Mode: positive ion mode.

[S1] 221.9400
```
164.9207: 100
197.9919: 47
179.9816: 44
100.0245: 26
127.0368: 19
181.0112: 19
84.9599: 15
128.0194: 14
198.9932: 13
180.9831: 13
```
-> No confident formula. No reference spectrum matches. It comes off at 0.4 min.

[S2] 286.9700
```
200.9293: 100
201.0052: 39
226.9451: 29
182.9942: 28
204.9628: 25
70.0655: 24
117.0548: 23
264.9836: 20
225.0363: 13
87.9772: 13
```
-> By mass alone: 70.0655 C4H8N+. Possible markers: 70.0655 (proline immonium). No confident formula. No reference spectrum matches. It comes off at 0.4 min.

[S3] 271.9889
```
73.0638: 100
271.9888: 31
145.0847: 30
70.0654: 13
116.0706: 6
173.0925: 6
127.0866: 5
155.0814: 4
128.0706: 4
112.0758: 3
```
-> By mass alone: 70.0654 C4H8N+. No confident formula. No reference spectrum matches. It comes off at 0.4 min.

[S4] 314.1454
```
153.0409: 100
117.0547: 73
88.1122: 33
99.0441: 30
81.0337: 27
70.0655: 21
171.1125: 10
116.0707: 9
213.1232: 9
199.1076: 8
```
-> Likely formula C12H16N4O5 ([M+NH4]+, ion C12H20N5O5+). It comes off at 0.5 min.
Annotated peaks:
- 213.1232 C10H17N2O3+
- 199.1076 C9H15N2O3+
- 171.1125 C8H15N2O2+
- 153.0409 C5H5N4O2+
- 117.0547 C5H9O3+
- 116.0707 C5H10NO2+
- 99.0441 C5H7O2+
- 88.1122 C5H14N+
- 81.0337 C5H5O+
- 70.0655 C4H8N+

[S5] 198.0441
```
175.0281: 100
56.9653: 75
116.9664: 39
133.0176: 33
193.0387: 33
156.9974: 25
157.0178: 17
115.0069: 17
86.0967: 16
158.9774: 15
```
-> Reads as calcium adduct ion (CaC7H12NO3+). It comes off at 0.6 min.

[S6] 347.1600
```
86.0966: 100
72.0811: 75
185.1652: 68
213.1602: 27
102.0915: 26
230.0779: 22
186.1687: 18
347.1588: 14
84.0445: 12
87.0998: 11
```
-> Tentative composition C18H23N2O5+. Likely class: Carboxylic acids and derivatives. It comes off at 0.7 min.
Annotated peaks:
- 347.1588 C18H23N2O5+ (precursor)
- 102.0915 C5H12NO+
- 86.0966 C5H12N+
- 84.0445 C4H6NO+
- 72.0811 C4H10N+

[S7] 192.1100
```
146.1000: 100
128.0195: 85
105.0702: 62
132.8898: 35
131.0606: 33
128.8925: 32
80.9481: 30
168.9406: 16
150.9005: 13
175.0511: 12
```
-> No confident formula. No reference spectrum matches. It comes off at 0.8 min.

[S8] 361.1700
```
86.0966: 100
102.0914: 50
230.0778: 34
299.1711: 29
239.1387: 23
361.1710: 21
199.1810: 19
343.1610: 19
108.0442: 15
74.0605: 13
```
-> Tentative composition C14H25N4O7+. This spectrum alone may not be enough to confirm it. It comes off at 1.0 min.
Annotated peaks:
- 361.1710 C14H25N4O7+ (precursor)
- 343.1610 C14H23N4O6+ (H2O lost)
- 299.1711 C13H23N4O4+ (CH2O3 lost)
- 239.1387 C12H19N2O3+
- 230.0778 C8H12N3O5+
- 199.1810 C11H23N2O+
- 108.0442 C6H6NO+
- 102.0914 C5H12NO+
- 86.0966 C5H12N+
- 74.0605 C3H8NO+
Possible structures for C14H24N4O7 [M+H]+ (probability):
- Asn-Asp-Ile, CCC(C)C(NC(=O)C(CC(=O)O)NC(=O)C(N)CC(N)=O)C(=O)O 0.17
- not listed 0.83

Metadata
Source given for the study: environmental samples
MS platform: Q Exactive
Preparation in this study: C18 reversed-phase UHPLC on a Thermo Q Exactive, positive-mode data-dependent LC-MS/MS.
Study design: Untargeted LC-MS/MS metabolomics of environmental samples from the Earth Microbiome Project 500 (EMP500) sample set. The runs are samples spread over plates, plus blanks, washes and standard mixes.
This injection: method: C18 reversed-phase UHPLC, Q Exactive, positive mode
Study: EMP 500 Metabolomics
